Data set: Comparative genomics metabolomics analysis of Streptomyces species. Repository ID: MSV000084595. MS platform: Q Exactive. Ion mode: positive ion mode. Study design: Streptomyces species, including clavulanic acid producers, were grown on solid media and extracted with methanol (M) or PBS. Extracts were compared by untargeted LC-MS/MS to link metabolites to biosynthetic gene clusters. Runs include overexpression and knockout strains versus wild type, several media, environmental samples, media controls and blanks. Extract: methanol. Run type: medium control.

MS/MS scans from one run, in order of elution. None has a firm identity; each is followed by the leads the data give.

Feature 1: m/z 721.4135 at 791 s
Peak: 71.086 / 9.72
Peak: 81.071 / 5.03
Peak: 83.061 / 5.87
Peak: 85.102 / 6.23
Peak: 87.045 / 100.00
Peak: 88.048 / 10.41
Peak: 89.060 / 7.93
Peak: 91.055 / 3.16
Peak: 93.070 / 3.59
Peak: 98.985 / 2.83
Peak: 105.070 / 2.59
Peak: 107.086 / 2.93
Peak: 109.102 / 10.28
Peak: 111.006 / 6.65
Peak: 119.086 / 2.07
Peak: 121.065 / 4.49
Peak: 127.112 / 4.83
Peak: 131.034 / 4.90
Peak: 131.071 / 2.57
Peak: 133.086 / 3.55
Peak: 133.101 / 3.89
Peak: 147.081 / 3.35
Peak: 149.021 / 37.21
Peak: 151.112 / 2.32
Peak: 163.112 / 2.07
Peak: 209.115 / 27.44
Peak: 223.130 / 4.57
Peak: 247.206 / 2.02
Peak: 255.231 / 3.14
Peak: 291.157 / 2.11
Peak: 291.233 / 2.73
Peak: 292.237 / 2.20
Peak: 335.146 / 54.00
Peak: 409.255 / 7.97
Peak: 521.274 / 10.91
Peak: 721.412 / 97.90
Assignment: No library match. Tentative formulas, best first: C37H62NaO12+ (88% of fragment height). By mass alone: 109.102 C8H13+, 89.060 C4H9O2+, 87.045 C4H7O2+, 85.102 C6H13+, 83.061 C4H7N2+, 81.071 C6H9+, 71.086 C5H11+.

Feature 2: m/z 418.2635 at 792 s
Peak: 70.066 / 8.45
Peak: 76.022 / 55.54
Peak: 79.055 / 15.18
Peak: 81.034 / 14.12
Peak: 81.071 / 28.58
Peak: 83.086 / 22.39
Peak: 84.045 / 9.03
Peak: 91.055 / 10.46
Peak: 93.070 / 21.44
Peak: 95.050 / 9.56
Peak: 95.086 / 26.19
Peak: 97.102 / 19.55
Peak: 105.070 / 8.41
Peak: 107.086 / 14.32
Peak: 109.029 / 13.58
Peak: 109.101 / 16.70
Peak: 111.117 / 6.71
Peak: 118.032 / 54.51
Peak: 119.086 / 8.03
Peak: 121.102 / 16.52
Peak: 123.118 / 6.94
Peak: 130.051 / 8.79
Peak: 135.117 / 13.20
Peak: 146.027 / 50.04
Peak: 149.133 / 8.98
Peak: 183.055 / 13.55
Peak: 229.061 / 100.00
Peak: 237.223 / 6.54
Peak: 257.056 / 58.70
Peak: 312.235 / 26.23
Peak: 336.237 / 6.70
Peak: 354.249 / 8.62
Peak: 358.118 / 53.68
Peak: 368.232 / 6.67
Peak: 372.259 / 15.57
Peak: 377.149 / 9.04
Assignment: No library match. No formula scored well. Precursor loses CH2O2 to 372.259. By mass alone: 149.133 C11H17+, 135.117 C10H15+, 121.102 C9H13+, 119.086 C9H11+, 111.117 C8H15+, 109.101 C8H13+, 109.029 C6H5O2+, 107.086 C8H11+, 105.070 C8H9+, 97.102 C7H13+, 95.086 C7H11+, 93.070 C7H9+, 91.055 C7H7+, 83.086 C6H11+, 81.071 C6H9+, 81.034 C5H5O+, 79.055 C6H7+.

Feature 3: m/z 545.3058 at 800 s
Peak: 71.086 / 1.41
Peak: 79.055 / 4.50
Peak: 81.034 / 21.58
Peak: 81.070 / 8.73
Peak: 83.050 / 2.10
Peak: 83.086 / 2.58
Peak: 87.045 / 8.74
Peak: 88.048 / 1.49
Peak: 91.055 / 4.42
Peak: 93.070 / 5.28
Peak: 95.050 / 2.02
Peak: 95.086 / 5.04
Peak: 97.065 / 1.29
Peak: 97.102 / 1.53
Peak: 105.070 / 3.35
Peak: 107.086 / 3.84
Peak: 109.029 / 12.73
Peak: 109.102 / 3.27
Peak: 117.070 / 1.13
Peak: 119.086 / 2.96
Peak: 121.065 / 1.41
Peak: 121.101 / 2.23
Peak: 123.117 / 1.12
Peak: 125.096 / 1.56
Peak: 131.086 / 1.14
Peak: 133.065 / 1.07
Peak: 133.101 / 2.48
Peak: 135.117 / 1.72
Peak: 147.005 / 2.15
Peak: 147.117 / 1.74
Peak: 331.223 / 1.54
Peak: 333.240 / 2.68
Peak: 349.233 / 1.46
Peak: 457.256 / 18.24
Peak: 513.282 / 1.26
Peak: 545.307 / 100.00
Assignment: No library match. Tentative formulas, best first: C26H45N2O10+ (97% of fragment height). By mass alone: 147.117 C11H15+, 135.117 C10H15+, 133.101 C10H13+, 131.086 C10H11+, 125.096 C8H13O+, 123.117 C9H15+, 121.101 C9H13+, 121.065 C8H9O+, 119.086 C9H11+, 117.070 C9H9+, 109.102 C8H13+, 109.029 C6H5O2+, 107.086 C8H11+, 105.070 C8H9+, 97.102 C7H13+, 97.065 C6H9O+, 95.086 C7H11+, 95.050 C6H7O+, 93.070 C7H9+, 91.055 C7H7+, 87.045 C4H7O2+, 83.086 C6H11+, 83.050 C5H7O+, 81.070 C6H9+, 81.034 C5H5O+, 79.055 C6H7+.

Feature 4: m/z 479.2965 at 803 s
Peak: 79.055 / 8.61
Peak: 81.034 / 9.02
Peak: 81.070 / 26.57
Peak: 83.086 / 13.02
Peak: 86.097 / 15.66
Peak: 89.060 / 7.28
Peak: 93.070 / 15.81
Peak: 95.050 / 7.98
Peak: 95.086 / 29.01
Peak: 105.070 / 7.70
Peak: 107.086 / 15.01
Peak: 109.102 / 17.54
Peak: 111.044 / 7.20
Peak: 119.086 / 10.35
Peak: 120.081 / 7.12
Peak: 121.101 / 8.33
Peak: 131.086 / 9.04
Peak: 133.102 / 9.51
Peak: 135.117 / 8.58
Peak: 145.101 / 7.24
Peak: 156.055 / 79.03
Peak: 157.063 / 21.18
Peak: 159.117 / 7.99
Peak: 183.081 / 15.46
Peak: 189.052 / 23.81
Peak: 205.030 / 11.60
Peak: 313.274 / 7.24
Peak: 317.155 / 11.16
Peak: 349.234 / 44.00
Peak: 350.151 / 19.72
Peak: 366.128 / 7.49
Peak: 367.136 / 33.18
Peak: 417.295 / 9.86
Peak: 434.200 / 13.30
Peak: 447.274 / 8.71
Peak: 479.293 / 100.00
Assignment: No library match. No formula scored well. By mass alone: 159.117 C12H15+, 135.117 C10H15+, 133.102 C10H13+, 131.086 C10H11+, 121.101 C9H13+, 120.081 C8H10N+, 119.086 C9H11+, 111.044 C6H7O2+, 109.102 C8H13+, 107.086 C8H11+, 105.070 C8H9+, 95.086 C7H11+, 95.050 C6H7O+, 93.070 C7H9+, 89.060 C4H9O2+, 86.097 C5H12N+, 81.070 C6H9+, 81.034 C5H5O+.

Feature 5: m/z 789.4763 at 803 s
Peak: 71.086 / 10.98 C5H11+
Peak: 73.065 / 4.07 C4H9O+
Peak: 85.102 / 5.75 C6H13+
Peak: 86.097 / 2.04
Peak: 87.045 / 14.64 C4H7O2+
Peak: 89.060 / 100.00
Peak: 91.055 / 2.37
Peak: 97.102 / 2.51
Peak: 115.075 / 2.25
Peak: 117.091 / 7.32 C6H13O2+
Peak: 131.070 / 3.30
Peak: 133.086 / 47.29
Peak: 134.860 / 2.10
Peak: 177.112 / 10.11
Peak: 184.074 / 5.33
Peak: 221.140 / 2.02
Peak: 283.264 / 2.60
Peak: 368.847 / 2.33
Assignment: Tentatively COC1CC(CC2CCC(C)C(C(C)C(=O)O)O2)OC2(OC(C)(C3CCC(C)(C4OC(C5OC(O)(COC(C)=O)C(C)CC5C)CC4C)O3)CC2C)C1C or a related isomer (C42H70O12, [M+Na]+). This ion alone may not settle the call. Estimated probability 0.50.

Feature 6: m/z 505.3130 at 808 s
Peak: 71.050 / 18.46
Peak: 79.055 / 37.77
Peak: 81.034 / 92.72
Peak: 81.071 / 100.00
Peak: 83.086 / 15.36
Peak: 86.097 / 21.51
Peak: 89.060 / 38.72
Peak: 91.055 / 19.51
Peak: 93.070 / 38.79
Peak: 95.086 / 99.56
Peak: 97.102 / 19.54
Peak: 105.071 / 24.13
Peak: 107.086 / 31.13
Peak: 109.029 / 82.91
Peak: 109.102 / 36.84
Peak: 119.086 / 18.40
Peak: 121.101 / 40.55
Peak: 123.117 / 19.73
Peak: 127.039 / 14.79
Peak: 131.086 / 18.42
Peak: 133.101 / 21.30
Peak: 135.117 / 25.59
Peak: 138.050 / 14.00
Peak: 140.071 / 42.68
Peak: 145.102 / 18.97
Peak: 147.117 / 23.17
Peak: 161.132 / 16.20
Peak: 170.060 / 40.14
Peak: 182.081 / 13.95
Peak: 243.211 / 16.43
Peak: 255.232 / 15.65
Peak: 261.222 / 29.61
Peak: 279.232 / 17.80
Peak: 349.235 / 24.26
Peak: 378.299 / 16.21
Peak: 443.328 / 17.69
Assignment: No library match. No formula scored well. By mass alone: 147.117 C11H15+, 145.102 C11H13+, 140.071 C7H10NO2+, 135.117 C10H15+, 133.101 C10H13+, 131.086 C10H11+, 127.039 C6H7O3+, 123.117 C9H15+, 121.101 C9H13+, 119.086 C9H11+, 109.102 C8H13+, 109.029 C6H5O2+, 107.086 C8H11+, 105.071 C8H9+, 97.102 C7H13+, 95.086 C7H11+, 93.070 C7H9+, 91.055 C7H7+, 89.060 C4H9O2+, 86.097 C5H12N+, 83.086 C6H11+, 79.055 C6H7+.

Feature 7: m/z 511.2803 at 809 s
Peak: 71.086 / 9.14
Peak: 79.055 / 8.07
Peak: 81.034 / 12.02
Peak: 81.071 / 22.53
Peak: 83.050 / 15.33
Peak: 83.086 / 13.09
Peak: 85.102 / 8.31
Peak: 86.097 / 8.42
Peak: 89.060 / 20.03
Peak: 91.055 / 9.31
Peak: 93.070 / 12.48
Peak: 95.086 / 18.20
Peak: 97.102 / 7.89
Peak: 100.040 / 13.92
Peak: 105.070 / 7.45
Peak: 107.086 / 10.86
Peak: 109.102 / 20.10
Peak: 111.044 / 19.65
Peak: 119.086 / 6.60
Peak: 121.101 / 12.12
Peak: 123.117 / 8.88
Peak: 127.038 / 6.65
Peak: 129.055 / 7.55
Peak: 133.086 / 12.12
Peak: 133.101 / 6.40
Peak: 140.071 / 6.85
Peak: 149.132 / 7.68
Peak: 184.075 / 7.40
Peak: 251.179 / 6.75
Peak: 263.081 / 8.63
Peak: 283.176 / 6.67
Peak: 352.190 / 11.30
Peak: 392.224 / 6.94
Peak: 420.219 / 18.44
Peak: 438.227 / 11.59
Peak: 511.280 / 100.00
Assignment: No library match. No formula scored well. Precursor loses C3H9NO2 to 420.219. By mass alone: 140.071 C7H10NO2+, 133.101 C10H13+, 133.086 C6H13O3+, 129.055 C6H9O3+, 123.117 C9H15+, 121.101 C9H13+, 119.086 C9H11+, 111.044 C6H7O2+, 109.102 C8H13+, 107.086 C8H11+, 105.070 C8H9+, 100.040 C4H6NO2+, 95.086 C7H11+, 93.070 C7H9+, 91.055 C7H7+, 89.060 C4H9O2+, 86.097 C5H12N+, 85.102 C6H13+, 79.055 C6H7+, 71.086 C5H11+.

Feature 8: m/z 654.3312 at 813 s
Peak: 83.050 / 39.26 C5H7O+
Peak: 91.055 / 10.28 C7H7+
Peak: 98.985 / 2.17
Peak: 105.070 / 5.04 C8H9+
Peak: 119.086 / 4.66 C9H11+
Peak: 129.070 / 2.17
Peak: 131.086 / 2.22
Peak: 132.093 / 2.18
Peak: 133.101 / 3.45
Peak: 141.070 / 8.44 C11H9+
Peak: 147.117 / 58.50 C11H15+
Peak: 151.015 / 4.55 C4H8O4P+
Peak: 159.080 / 8.86 C11H11O+
Peak: 161.132 / 3.41
Peak: 163.016 / 4.44 C5H8O4P+
Peak: 169.076 / 3.20
Peak: 175.015 / 8.34 C6H8O4P+
Peak: 227.047 / 7.12 C10H12O4P+
Peak: 239.047 / 10.50 C11H12O4P+
Peak: 337.023 / 54.05 C11H15O8P2+
Peak: 393.086 / 17.05 C15H23O8P2+
Peak: 413.055 / 3.16
Peak: 469.117 / 12.70 C21H27O8P2+ (C12H27N lost)
Peak: 525.180 / 35.52 C25H35O8P2+ (C8H19N lost)
Peak: 581.243 / 100.00 C29H43O8P2+ (C4H11N lost)
Peak: 637.305 / 89.26 C33H51O8P2+ (NH3 lost)
Assignment: C33H54NO8P2+; most likely C33H50O8P2 as [M+NH4]+. No structure assigned. Estimated probability 0.71.
Structure candidates for C33H50O8P2 [M+NH4]+, most likely first: CC(C)(C)c1ccc(OP2(=O)OCC3(CO2)COP(=O)(Oc2ccc(C(C)(C)C)cc2C(C)(C)C)OC3)c(C(C)(C)C)c1: 51% | other: 49%

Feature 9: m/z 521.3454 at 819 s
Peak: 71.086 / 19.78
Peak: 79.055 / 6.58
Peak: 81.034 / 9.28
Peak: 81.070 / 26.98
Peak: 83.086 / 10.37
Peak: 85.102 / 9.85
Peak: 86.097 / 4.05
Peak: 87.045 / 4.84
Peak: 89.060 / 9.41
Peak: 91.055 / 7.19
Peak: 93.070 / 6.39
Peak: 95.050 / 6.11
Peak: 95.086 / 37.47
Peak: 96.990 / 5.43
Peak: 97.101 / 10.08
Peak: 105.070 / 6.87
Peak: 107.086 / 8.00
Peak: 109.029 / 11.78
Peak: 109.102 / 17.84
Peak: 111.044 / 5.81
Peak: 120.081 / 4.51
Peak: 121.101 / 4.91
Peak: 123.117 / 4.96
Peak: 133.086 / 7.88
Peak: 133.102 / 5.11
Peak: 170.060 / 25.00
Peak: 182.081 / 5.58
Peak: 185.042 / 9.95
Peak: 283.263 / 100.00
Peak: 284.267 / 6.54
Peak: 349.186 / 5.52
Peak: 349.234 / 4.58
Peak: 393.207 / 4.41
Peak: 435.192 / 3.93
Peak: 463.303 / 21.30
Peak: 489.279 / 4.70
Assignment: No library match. Tentative formulas, best first: C28H50NaO7+ (81% of fragment height). By mass alone: 133.102 C10H13+, 133.086 C6H13O3+, 111.044 C6H7O2+, 109.102 C8H13+, 109.029 C6H5O2+, 107.086 C8H11+, 105.070 C8H9+, 97.101 C7H13+, 95.086 C7H11+, 95.050 C6H7O+, 93.070 C7H9+, 89.060 C4H9O2+, 85.102 C6H13+, 83.086 C6H11+, 81.070 C6H9+, 81.034 C5H5O+, 79.055 C6H7+.

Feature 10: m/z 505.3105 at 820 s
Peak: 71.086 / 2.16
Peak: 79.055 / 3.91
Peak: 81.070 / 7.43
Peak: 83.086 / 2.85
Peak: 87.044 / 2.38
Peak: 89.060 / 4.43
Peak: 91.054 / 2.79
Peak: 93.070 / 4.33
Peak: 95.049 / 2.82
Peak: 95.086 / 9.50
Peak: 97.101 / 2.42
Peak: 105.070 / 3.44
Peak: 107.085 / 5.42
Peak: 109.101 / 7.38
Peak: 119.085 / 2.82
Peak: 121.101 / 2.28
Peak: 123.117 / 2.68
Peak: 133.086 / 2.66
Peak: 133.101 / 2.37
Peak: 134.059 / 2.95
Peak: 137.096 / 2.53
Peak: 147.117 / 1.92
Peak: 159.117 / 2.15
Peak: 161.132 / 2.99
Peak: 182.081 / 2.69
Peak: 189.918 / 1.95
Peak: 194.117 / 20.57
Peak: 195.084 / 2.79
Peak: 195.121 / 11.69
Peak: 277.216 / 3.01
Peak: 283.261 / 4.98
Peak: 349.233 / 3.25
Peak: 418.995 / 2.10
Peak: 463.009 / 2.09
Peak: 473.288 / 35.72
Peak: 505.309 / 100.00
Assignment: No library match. No formula scored well. By mass alone: 159.117 C12H15+, 147.117 C11H15+, 133.086 C6H13O3+, 123.117 C9H15+, 119.085 C9H11+, 109.101 C8H13+, 105.070 C8H9+, 97.101 C7H13+, 95.086 C7H11+, 95.049 C6H7O+, 93.070 C7H9+, 89.060 C4H9O2+, 87.044 C4H7O2+, 83.086 C6H11+, 81.070 C6H9+, 79.055 C6H7+, 71.086 C5H11+.

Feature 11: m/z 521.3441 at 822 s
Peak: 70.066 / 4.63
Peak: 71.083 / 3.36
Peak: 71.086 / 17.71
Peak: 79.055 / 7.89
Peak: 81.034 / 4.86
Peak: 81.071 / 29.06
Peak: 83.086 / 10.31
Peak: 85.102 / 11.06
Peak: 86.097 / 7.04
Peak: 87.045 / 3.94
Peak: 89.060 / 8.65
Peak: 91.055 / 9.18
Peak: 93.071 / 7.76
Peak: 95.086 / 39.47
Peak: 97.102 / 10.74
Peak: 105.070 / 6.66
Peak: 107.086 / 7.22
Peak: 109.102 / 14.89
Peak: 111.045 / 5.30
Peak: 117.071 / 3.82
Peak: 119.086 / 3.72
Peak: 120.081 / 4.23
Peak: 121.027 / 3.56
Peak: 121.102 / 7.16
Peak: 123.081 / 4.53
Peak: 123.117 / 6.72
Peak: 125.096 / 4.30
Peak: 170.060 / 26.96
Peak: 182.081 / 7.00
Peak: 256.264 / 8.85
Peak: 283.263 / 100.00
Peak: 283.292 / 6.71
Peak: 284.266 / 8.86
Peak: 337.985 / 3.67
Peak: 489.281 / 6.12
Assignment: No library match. No formula scored well. By mass alone: 123.117 C9H15+, 121.102 C9H13+, 109.102 C8H13+, 107.086 C8H11+, 105.070 C8H9+, 95.086 C7H11+.

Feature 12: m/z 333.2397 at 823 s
Peak: 71.050 / 29.17 C4H7O+
Peak: 79.055 / 35.13 C6H7+
Peak: 81.070 / 73.44 C6H9+
Peak: 83.086 / 18.96 C6H11+
Peak: 91.055 / 32.18 C7H7+
Peak: 93.070 / 73.05 C7H9+
Peak: 95.050 / 10.84 C6H7O+
Peak: 95.086 / 100.00 C7H11+
Peak: 97.102 / 14.86 C7H13+
Peak: 105.070 / 52.73 C8H9+
Peak: 107.086 / 91.65 C8H11+
Peak: 109.065 / 11.96 C7H9O+
Peak: 109.102 / 41.72 C8H13+
Peak: 117.070 / 10.60 C9H9+
Peak: 119.086 / 68.60 C9H11+
Peak: 121.101 / 66.26 C9H13+
Peak: 123.081 / 15.19 C8H11O+
Peak: 123.117 / 16.06 C9H15+
Peak: 125.097 / 11.76 C8H13O+
Peak: 131.086 / 22.86 C10H11+
Peak: 133.101 / 48.51 C10H13+
Peak: 135.117 / 38.65 C10H15+ (C9H19NaO3 lost)
Peak: 137.096 / 27.27 C9H13O+ (C10H21NaO2 lost)
Peak: 145.101 / 34.64 C11H13+ (C8H21NaO3 lost)
Peak: 147.117 / 33.08 C11H15+ (C8H19NaO3 lost)
Peak: 159.117 / 25.49 C12H15+ (C7H19NaO3 lost)
Peak: 161.132 / 21.98 C12H17+ (C7H17NaO3 lost)
Peak: 173.132 / 18.75 C13H17+ (C6H17NaO3 lost)
Peak: 175.148 / 15.33 C13H19+ (C6H15NaO3 lost)
Peak: 176.107 / 25.51
Peak: 213.164 / 10.87 C16H21+ (C3H13NaO3 lost)
Peak: 247.204 / 13.76 C15H28NaO+ (C4H6O2 lost)
Peak: 263.201 / 52.39 C17H27O2+ (C2H7NaO lost)
Peak: 285.221 / 26.93
Peak: 303.232 / 66.50
Peak: 317.248 / 45.61
Assignment: Best ion formula, uncertain: C19H34NaO3+. This ion alone may not settle the call. Estimated probability 0.77.

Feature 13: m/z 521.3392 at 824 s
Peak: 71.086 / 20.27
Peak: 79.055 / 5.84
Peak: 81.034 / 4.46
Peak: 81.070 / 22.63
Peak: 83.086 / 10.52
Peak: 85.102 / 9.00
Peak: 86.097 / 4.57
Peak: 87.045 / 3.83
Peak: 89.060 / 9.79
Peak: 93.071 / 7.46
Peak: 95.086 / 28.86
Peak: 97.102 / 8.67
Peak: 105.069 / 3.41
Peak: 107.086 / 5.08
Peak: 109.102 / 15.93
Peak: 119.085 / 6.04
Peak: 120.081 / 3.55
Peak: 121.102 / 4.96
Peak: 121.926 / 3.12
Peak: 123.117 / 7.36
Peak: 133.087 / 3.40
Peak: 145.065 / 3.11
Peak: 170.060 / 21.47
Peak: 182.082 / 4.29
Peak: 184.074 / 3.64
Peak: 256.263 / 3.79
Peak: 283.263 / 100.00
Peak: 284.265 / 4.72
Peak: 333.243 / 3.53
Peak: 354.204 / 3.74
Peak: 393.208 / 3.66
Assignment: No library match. No formula scored well. By mass alone: 123.117 C9H15+, 119.085 C9H11+, 109.102 C8H13+, 107.086 C8H11+, 97.102 C7H13+, 89.060 C4H9O2+, 85.102 C6H13+, 83.086 C6H11+, 81.070 C6H9+.

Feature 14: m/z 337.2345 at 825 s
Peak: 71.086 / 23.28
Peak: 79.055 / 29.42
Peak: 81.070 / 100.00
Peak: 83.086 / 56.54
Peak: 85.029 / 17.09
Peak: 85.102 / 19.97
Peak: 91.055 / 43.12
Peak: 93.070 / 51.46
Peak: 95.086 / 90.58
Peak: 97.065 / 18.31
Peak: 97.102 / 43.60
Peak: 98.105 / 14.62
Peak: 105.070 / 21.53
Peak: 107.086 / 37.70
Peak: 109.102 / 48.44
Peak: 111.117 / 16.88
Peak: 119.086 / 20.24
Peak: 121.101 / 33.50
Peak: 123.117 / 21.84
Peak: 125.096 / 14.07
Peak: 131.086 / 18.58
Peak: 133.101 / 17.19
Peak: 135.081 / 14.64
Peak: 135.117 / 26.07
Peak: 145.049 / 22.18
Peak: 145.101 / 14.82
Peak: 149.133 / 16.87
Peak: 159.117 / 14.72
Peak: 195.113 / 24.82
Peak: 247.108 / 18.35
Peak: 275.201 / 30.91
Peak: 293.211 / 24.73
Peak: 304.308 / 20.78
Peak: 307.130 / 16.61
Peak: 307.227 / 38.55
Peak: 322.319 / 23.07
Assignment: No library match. No formula scored well. By mass alone: 135.117 C10H15+, 135.081 C9H11O+, 133.101 C10H13+, 131.086 C10H11+, 125.096 C8H13O+, 123.117 C9H15+, 121.101 C9H13+, 119.086 C9H11+, 111.117 C8H15+, 109.102 C8H13+, 107.086 C8H11+, 105.070 C8H9+, 97.102 C7H13+, 97.065 C6H9O+, 95.086 C7H11+, 93.070 C7H9+, 91.055 C7H7+, 85.102 C6H13+, 85.029 C4H5O2+, 83.086 C6H11+, 81.070 C6H9+, 79.055 C6H7+.

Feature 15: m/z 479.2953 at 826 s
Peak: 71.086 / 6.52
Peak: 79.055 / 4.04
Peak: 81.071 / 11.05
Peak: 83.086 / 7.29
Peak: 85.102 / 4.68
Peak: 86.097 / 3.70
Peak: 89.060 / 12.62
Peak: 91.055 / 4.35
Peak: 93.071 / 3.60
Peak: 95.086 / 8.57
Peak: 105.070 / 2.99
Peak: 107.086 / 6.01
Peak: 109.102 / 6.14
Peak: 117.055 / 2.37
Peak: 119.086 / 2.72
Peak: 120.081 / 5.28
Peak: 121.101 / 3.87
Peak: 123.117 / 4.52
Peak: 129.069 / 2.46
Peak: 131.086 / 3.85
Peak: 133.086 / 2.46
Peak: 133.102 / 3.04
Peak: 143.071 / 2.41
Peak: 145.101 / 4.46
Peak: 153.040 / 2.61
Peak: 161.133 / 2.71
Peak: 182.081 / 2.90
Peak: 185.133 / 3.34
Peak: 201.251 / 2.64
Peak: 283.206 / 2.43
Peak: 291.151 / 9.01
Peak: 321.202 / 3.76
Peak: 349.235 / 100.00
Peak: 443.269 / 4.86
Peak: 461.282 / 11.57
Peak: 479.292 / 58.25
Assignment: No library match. Tentative formulas, best first: C22H43N2O9+ (62% of fragment height). By mass alone: 120.081 C8H10N+, 109.102 C8H13+, 107.086 C8H11+, 89.060 C4H9O2+, 83.086 C6H11+.

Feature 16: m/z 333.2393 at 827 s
Peak: 71.086 / 13.92 C5H11+
Peak: 79.055 / 30.00 C6H7+
Peak: 81.070 / 88.33 C6H9+
Peak: 83.086 / 20.35 C6H11+
Peak: 85.102 / 11.91 C6H13+
Peak: 91.055 / 34.64 C7H7+
Peak: 93.070 / 37.57 C7H9+
Peak: 95.086 / 95.70 C7H11+
Peak: 97.065 / 11.40 C6H9O+
Peak: 97.102 / 14.39 C7H13+
Peak: 105.070 / 28.37 C8H9+
Peak: 107.086 / 43.38 C8H11+
Peak: 109.102 / 46.26 C8H13+
Peak: 119.073 / 13.24
Peak: 119.086 / 32.54 C9H11+
Peak: 121.101 / 40.72 C9H13+
Peak: 123.117 / 20.03 C9H15+
Peak: 131.086 / 19.41 C10H11+
Peak: 132.081 / 10.85
Peak: 133.101 / 21.72 C10H13+
Peak: 135.117 / 25.61 C10H15+ (C9H19NaO3 lost)
Peak: 137.097 / 14.32 C9H13O+ (C10H21NaO2 lost)
Peak: 145.101 / 18.85 C11H13+ (C8H21NaO3 lost)
Peak: 147.117 / 24.34 C11H15+ (C8H19NaO3 lost)
Peak: 149.023 / 17.99
Peak: 158.097 / 34.72
Peak: 159.117 / 10.74 C12H15+ (C7H19NaO3 lost)
Peak: 161.133 / 14.42 C12H17+ (C7H17NaO3 lost)
Peak: 163.039 / 26.83
Peak: 176.107 / 100.00
Peak: 177.128 / 12.59 C12H17O+ (C7H17NaO2 lost)
Peak: 263.201 / 16.53 C17H27O2+ (C2H7NaO lost)
Peak: 285.221 / 10.41
Peak: 303.235 / 50.44
Peak: 317.248 / 14.43
Peak: 317.283 / 10.77
Assignment: Best ion formula, uncertain: C19H34NaO3+. This ion alone may not settle the call. Estimated probability 0.86.
